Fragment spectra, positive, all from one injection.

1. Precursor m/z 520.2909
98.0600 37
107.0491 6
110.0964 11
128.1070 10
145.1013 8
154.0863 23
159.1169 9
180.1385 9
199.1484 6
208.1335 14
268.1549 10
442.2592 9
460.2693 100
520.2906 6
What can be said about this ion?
[M+H]+ of C28H41NO8; a weak lead is CC(=O)OC(C)C=CC(=O)NC1CC(C)C(CC=C(C)C=CC2OC(CC=O)CC3(CO3)C2O)OC1C or something close to it. (p = 0.51). RT 399 s.
Peak assignments: 98.0600 = C5H8NO+; 107.0491 = C7H7O+; 110.0964 = C7H12N+; 128.1070 = C7H14NO+; 145.1013 = C11H13+; 154.0863 = C8H12NO2+; 159.1169 = C12H15+; 180.1385 = C11H18NO+; 199.1484 = C15H19+; 208.1335 = C12H18NO2+; 268.1549 = C14H22NO4+; 442.2592 = C26H36NO5+ loss of C2H6O3; 460.2693 = C26H38NO6+ loss of C2H4O2; 520.2906 = C28H42NO8+ (precursor)
Candidates, with the chance of each: Thailanstatin D, CC(=O)OC(C)C=CC(=O)NC1CC(C)C(CC=C(C)C=CC2CC3(CO3)CC(CC(=O)O)O2)OC1C as [M+H]+: 0.20; CC(=O)OC(C)C=CC(=O)NC1CC(C)C(CC=C(C)C=CC2OC(CC(=O)O)CC(CO)C2O)OC1C as [M+H-H2O]+: 0.04; CC(=O)OC(C)C=CC(=O)NC1CC(C)C(CC=C(C)C=CC2OC(CC=O)CC3(CO3)C2O)OC1C as [M+H]+: 0.04; none of these: 0.72

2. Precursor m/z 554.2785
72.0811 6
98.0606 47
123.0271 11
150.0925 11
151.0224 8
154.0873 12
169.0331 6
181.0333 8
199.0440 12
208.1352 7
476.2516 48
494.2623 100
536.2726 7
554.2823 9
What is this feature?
Fragments with one fitting formula: 98.0606 C5H8NO+, 72.0811 C4H10N+. RT 395 s.

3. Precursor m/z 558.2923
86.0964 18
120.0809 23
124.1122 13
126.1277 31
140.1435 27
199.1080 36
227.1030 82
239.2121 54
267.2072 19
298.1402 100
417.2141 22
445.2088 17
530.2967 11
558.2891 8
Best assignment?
Ion formula probably C28H40N5O7+. (p = 0.83). RT 397 s.
Peak assignments: 86.0964 = C5H12N+; 120.0809 = C8H10N+; 124.1122 = C8H14N+; 126.1277 = C8H16N+; 140.1435 = C9H18N+; 199.1080 = C9H15N2O3+; 227.1030 = C10H15N2O4+; 239.2121 = C14H27N2O+; 267.2072 = C15H27N2O2+; 298.1402 = C13H20N3O5+; 417.2141 = C21H29N4O5+; 445.2088 = C22H29N4O6+; 530.2967 = C27H40N5O6+ loss of CO; 558.2891 = C28H40N5O7+ (precursor)

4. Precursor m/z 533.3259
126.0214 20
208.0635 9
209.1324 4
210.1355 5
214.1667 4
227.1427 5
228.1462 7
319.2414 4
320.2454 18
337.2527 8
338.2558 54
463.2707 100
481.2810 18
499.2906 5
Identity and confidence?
Ion formula probably C26H49N2O7S+. RT 394 s.

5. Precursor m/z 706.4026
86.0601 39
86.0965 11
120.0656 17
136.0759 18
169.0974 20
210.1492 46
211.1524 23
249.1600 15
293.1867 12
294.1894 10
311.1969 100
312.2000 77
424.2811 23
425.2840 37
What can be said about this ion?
Fragments with one fitting formula: 169.0974 C8H13N2O2+, 136.0759 C8H10NO+, 120.0656 C4H10NO3+, 86.0965 C5H12N+, 86.0601 C4H8NO+. Possible markers: 136.0759 (tyrosine immonium). RT 392 s.

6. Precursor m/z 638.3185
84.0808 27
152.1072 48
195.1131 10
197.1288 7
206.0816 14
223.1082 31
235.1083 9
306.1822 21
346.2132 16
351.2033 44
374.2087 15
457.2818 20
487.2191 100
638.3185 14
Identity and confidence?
Ion C33H44N5O8+, likely [M+H]+ of C33H43N5O8; structure open. (p = 0.84). RT 398 s.
Peak assignments: 84.0808 = C5H10N+; 152.1072 = C9H14NO+; 195.1131 = C10H15N2O2+; 197.1288 = C10H17N2O2+; 206.0816 = C11H12NO3+; 223.1082 = C11H15N2O3+; 235.1083 = C12H15N2O3+; 306.1822 = C16H24N3O3+; 346.2132 = C19H28N3O3+; 351.2033 = C17H27N4O4+; 374.2087 = C20H28N3O4+; 457.2818 = C25H37N4O4+; 487.2191 = C24H31N4O7+; 638.3185 = C33H44N5O8+ (precursor)

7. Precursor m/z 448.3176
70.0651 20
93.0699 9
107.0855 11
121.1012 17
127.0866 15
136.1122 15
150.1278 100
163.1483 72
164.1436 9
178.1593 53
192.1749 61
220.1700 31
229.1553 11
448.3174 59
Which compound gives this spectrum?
Candidate ion formulas, none certain: C25H42N3O4+ 0.75. Top candidate: [M+H]+ of C25H41N3O4. Under C25H42N3O4+: peaks explained: 229.1553 C11H21N2O3+, 220.1700 C14H22NO+, 192.1749 C13H22N+, 178.1593 C12H20N+, 164.1436 C11H18N+, 163.1483 C12H19+, 150.1278 C10H16N+, 136.1122 C9H14N+, 127.0866 C6H11N2O+, 121.1012 C9H13+, 107.0855 C8H11+, 93.0699 C7H9+, 70.0651 C4H8N+. RT 398 s.

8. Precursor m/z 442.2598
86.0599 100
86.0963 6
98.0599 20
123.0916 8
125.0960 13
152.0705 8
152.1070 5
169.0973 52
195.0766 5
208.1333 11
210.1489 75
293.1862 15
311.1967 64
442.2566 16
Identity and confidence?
Ion formula probably C26H36NO5+. This scan alone may not settle the call. (p = 0.78). RT 403 s.
Peak assignments: 86.0599 = C4H8NO+; 86.0963 = C5H12N+; 98.0599 = C5H8NO+; 125.0960 = C8H13O+; 152.0705 = C8H10NO2+; 152.1070 = C9H14NO+; 208.1333 = C12H18NO2+; 210.1489 = C12H20NO2+; 442.2566 = C26H36NO5+ (precursor)

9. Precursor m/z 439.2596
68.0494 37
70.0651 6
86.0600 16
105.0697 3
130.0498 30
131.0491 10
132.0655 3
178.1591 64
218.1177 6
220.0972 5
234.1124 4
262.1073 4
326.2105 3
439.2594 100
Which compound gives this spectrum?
Ion formula probably C26H35N2O4+. (p = 0.61). RT 400 s.
Peak assignments: 68.0494 = C4H6N+; 70.0651 = C4H8N+; 86.0600 = C4H8NO+; 105.0697 = C8H9+; 130.0498 = C5H8NO3+; 131.0491 = C9H7O+; 132.0655 = C5H10NO3+; 178.1591 = C12H20N+; 218.1177 = C13H16NO2+; 220.0972 = C12H14NO3+; 234.1124 = C13H16NO3+; 262.1073 = C14H16NO4+; 326.2105 = C21H28NO2+; 439.2594 = C26H35N2O4+ (precursor)

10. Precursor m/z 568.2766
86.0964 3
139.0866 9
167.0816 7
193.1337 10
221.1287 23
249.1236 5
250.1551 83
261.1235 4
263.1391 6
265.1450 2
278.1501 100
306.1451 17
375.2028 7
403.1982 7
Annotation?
Candidate ion formulas, none certain: C29H38N5O7+ 0.09. Fragments with one fitting formula: 167.0816 C8H11N2O2+, 139.0866 C7H11N2O+. RT 391 s.

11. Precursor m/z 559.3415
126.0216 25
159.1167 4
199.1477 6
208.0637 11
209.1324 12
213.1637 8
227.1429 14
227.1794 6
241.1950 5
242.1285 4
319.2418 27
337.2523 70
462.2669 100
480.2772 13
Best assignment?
Candidate ion formulas, none certain: C28H51N2O7S+ 0.13. RT 393 s.

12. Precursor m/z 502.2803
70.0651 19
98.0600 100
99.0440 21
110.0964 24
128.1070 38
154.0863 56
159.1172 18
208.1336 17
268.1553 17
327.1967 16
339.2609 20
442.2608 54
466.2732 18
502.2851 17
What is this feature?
[M+H-H2O]+ of C28H41NO8; a weak lead is CC(=O)OC(C)C=CC(=O)NC1CC(C)C(CC=C(C)C=CC2OC(CC=O)CC3(CO3)C2O)OC1C or something close to it. (p = 0.50). RT 402 s.
Peak assignments: 70.0651 = C4H8N+; 98.0600 = C5H8NO+; 99.0440 = C5H7O2+; 110.0964 = C7H12N+; 128.1070 = C7H14NO+; 154.0863 = C8H12NO2+; 159.1172 = C12H15+; 208.1336 = C12H18NO2+; 268.1553 = C14H22NO4+; 327.1967 = C21H27O3+; 502.2851 = C28H40NO7+ (precursor)
Candidates for C28H41NO8 [M+H-H2O]+, with the chance of each: Thailanstatin D, CC(=O)OC(C)C=CC(=O)NC1CC(C)C(CC=C(C)C=CC2CC3(CO3)CC(CC(=O)O)O2)OC1C: 0.19; CC(=O)OC(C)C=CC(=O)NC1CC(C)C(CC=C(C)C=CC2OC(CC=O)CC3(CO3)C2O)OC1C: 0.07; Spliceostatin D, C=C1CC(CC(=O)O)OC(C=CC(C)=CCC2OC(C)C(NC(=O)C=CC(C)OC(C)=O)CC2C)C1O: 0.06; none of these: 0.68

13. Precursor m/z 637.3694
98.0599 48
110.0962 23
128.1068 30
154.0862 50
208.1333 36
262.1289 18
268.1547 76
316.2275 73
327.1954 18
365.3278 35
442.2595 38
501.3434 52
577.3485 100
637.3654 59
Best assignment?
Candidate ion formulas, none certain: C33H53N2O10+ 0.25. Mass differences fit C2H4O2 to 577.3485. Fragments with one fitting formula: 154.0862 C8H12NO2+, 128.1068 C7H14NO+, 110.0962 C7H12N+, 98.0599 C5H8NO+. RT 392 s.

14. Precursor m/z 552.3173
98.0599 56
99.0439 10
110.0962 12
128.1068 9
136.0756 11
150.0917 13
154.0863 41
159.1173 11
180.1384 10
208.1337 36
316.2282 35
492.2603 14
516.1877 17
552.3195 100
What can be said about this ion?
[M+H]+ of C29H45NO9; a weak lead is COC(=O)CC1CC(C)(O)C(O)C(C=CC(C)=CCC2OC(C)C(NC(=O)C=CC(C)OC(C)=O)CC2C)O1 or something close to it. (p = 0.50). RT 401 s.
Peak assignments: 98.0599 = C5H8NO+; 99.0439 = C5H7O2+; 110.0962 = C7H12N+; 128.1068 = C7H14NO+; 136.0756 = C8H10NO+; 150.0917 = C9H12NO+; 154.0863 = C8H12NO2+; 159.1173 = C12H15+; 180.1384 = C11H18NO+; 208.1337 = C12H18NO2+; 316.2282 = C20H30NO2+; 492.2603 = C26H38NO8+ loss of C3H8O; 552.3195 = C29H46NO9+ (precursor)

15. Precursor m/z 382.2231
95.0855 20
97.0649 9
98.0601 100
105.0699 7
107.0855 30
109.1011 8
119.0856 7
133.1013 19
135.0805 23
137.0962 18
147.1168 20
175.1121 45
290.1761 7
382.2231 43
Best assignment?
Ion formula probably C20H32NO6+. This scan alone may not settle the call. (p = 0.65). RT 393 s.
Peak assignments: 95.0855 = C7H11+; 97.0649 = C6H9O+; 105.0699 = C8H9+; 107.0855 = C8H11+; 109.1011 = C8H13+; 119.0856 = C9H11+; 133.1013 = C10H13+; 135.0805 = C9H11O+; 137.0962 = C9H13O+; 147.1168 = C11H15+; 175.1121 = C12H15O+; 290.1761 = C17H24NO3+ loss of C3H8O3; 382.2231 = C20H32NO6+ (precursor)

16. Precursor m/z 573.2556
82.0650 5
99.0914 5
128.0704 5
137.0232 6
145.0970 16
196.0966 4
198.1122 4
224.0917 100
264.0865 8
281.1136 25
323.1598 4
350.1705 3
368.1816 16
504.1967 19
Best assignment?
Candidate ion formulas, none certain: C28H37N4O9+ 0.12. Fragments with one fitting formula: 145.0970 C6H13N2O2+, 128.0704 C6H10NO2+, 99.0914 C5H11N2+, 82.0650 C5H8N+. RT 397 s.

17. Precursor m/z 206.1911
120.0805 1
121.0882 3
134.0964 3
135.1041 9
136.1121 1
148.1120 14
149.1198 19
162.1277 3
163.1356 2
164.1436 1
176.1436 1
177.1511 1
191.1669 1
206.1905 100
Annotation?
Ion C14H24N+, likely [M+H]+ of C14H23N; structure open. Likely class: Pyridines and derivatives. (p = 0.86). RT 402 s.
Peak assignments: 120.0805 = C8H10N+ loss of C6H14; 121.0882 = C8H11N+•; 134.0964 = C9H12N+ loss of C5H12; 135.1041 = C9H13N+•; 136.1121 = C9H14N+ loss of C5H10; 148.1120 = C10H14N+ loss of C4H10; 149.1198 = C10H15N+•; 162.1277 = C11H16N+ loss of C3H8; 163.1356 = C11H17N+•; 164.1436 = C11H18N+ loss of C3H6; 176.1436 = C12H18N+ loss of C2H6; 206.1905 = C14H24N+ (precursor)

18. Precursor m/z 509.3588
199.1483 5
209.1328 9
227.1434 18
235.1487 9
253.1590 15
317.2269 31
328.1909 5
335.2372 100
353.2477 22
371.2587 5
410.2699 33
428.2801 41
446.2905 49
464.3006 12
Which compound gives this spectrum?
Ion formula probably C28H49N2O6+. (p = 0.53). RT 403 s.
Peak assignments: 199.1483 = C15H19+; 209.1328 = C16H17+; 227.1434 = C16H19O+; 235.1487 = C18H19+; 253.1590 = C18H21O+; 410.2699 = C26H36NO3+ loss of C2H13NO3; 428.2801 = C26H38NO4+ loss of C2H11NO2; 446.2905 = C26H40NO5+ loss of C2H9NO; 464.3006 = C26H42NO6+ loss of C2H7N

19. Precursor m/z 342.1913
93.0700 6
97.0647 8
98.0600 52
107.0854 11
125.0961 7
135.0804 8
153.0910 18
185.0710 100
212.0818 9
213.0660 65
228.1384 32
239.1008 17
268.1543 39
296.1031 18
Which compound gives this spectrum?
Fragments with one fitting formula: 135.0804 C9H11O+, 125.0961 C8H13O+, 107.0854 C8H11+, 98.0600 C5H8NO+, 97.0647 C6H9O+, 93.0700 C7H9+. RT 403 s.

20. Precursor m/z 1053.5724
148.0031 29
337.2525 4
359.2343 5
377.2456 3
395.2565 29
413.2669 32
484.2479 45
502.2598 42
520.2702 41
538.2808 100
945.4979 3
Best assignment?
Composition C52H90N2NaO14S2+; not identified further. (p = 1.00). RT 394 s.

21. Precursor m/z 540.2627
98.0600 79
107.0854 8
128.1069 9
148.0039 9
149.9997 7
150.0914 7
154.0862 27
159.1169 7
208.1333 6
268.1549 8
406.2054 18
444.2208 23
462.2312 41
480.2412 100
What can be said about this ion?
Ion formula probably C27H42NO8S+. (p = 0.83). RT 391 s.
Peak assignments: 98.0600 = C5H8NO+; 107.0854 = C8H11+; 128.1069 = C7H14NO+; 150.0914 = C9H12NO+; 154.0862 = C8H12NO2+; 159.1169 = C12H15+; 208.1333 = C12H18NO2+; 268.1549 = C14H22NO4+; 406.2054 = C22H32NO4S+; 444.2208 = C25H34NO4S+ loss of C2H8O4; 462.2312 = C25H36NO5S+ loss of C2H6O3; 480.2412 = C25H38NO6S+ loss of C2H4O2

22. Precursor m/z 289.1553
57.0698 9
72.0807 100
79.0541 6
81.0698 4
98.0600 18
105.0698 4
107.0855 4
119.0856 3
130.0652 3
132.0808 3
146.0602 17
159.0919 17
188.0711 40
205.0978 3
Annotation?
Ion C16H21N2O3+, likely [M+H]+ of C16H20N2O3; structure open. (p = 0.84). RT 391 s.
Peak assignments: 57.0698 = C4H9+; 72.0807 = C4H10N+; 79.0541 = C6H7+; 81.0698 = C6H9+; 98.0600 = C5H8NO+; 105.0698 = C8H9+; 146.0602 = C9H8NO+; 159.0919 = C10H11N2+; 188.0711 = C11H10NO2+
Candidates for C16H20N2O3 [M+H]+, with the chance of each: N-(2-methylbutanoyl)-tryptophan, CCC(C)C(=O)NC(Cc1c[nH]c2ccccc12)C(=O)O: 0.07; Trp-C5:0, CCCCC(=O)NC(Cc1c[nH]c2ccccc12)C(=O)O: 0.05; none of these: 0.88

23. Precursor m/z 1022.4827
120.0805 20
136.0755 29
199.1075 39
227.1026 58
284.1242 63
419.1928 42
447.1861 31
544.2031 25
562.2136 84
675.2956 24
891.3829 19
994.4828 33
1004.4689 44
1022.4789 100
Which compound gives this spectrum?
Mass differences fit H2O to 1004.4689. Fragments with one fitting formula: 136.0755 C8H10NO+, 120.0805 C8H10N+. Possible markers: 136.0755 (tyrosine immonium), 120.0805 (phenylalanine immonium). RT 398 s.

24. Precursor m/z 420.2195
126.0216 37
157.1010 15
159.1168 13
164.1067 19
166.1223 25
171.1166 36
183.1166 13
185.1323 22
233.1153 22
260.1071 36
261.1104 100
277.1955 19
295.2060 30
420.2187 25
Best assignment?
Fragments with one fitting formula: 171.1166 C13H15+, 159.1168 C12H15+, 157.1010 C12H13+. RT 397 s.

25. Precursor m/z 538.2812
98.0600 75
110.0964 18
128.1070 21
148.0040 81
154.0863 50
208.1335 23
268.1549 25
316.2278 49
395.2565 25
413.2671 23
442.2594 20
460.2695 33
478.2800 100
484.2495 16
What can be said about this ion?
Composition C26H45NNaO7S+; not identified further. (p = 0.96). RT 400 s.
Peak assignments: 98.0600 = C5H8NO+; 110.0964 = C7H12N+; 128.1070 = C7H14NO+; 154.0863 = C8H12NO2+; 208.1335 = C12H18NO2+; 268.1549 = C14H22NO4+; 316.2278 = C20H30NO2+; 413.2671 = C24H38NaO4+; 442.2594 = C21H41NNaO5S+ loss of C5H4O2

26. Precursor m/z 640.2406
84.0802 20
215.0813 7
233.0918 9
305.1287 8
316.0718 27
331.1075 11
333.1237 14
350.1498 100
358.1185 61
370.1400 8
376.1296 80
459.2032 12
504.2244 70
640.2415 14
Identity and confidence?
Ion formula probably C34H34N5O8+. (p = 0.63). RT 392 s.
Peak assignments: 84.0802 = C5H10N+; 215.0813 = C12H11N2O2+; 233.0918 = C12H13N2O3+; 305.1287 = C19H17N2O2+; 316.0718 = C18H10N3O3+; 331.1075 = C20H15N2O3+; 333.1237 = C20H17N2O3+; 350.1498 = C20H20N3O3+; 358.1185 = C21H16N3O3+; 370.1400 = C19H20N3O5+; 376.1296 = C21H18N3O4+; 504.2244 = C27H30N5O5+; 640.2415 = C34H34N5O8+ (precursor)

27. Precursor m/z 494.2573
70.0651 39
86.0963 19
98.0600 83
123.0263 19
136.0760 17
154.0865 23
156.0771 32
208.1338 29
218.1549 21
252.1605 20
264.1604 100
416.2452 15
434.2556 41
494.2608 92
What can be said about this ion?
Candidate ion formulas, none certain: C26H40NO6S+ 0.72. Under C26H40NO6S+: fragment formulas: 434.2556 C24H36NO6+, 264.1604 C15H22NO3+, 252.1605 C14H22NO3+, 218.1549 C14H20NO+, 208.1338 C12H18NO2+, 154.0865 C8H12NO2+, 136.0760 C8H10NO+, 123.0263 C7H7S+, 98.0600 C5H8NO+, 86.0963 C5H12N+, 70.0651 C4H8N+. RT 395 s.

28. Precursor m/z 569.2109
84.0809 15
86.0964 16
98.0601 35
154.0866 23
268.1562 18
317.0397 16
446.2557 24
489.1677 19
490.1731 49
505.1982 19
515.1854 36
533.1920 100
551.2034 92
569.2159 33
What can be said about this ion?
Fragments with one fitting formula: 154.0866 C8H12NO2+, 98.0601 C5H8NO+, 86.0964 C5H12N+, 84.0809 C5H10N+. Possible markers: 86.0964 (leucine or isoleucine immonium), 84.0809 (lysine or pipecolate immonium). RT 400 s.

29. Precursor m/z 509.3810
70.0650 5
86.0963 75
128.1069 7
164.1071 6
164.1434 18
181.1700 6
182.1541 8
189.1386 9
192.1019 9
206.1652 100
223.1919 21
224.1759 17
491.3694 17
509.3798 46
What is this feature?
Ion C26H49N6O4+, likely [M+H]+ of C26H48N6O4; structure open. (p = 0.79). RT 396 s.
Peak assignments: 70.0650 = C4H8N+; 86.0963 = C5H12N+; 128.1069 = C7H14NO+; 164.1071 = C10H14NO+; 164.1434 = C11H18N+; 181.1700 = C11H21N2+; 182.1541 = C11H20NO+; 189.1386 = C12H17N2+; 192.1019 = C11H14NO2+; 206.1652 = C12H20N3+; 223.1919 = C12H23N4+; 224.1759 = C12H22N3O+; 491.3694 = C26H47N6O3+ loss of H2O; 509.3798 = C26H49N6O4+ (precursor)

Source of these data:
Species: Burkholderia
MS platform: Orbitrap ID-X
Extract: butanol
Medium: 2S4G
Method: Orbitrap ID-X LC-MS/MS
Project: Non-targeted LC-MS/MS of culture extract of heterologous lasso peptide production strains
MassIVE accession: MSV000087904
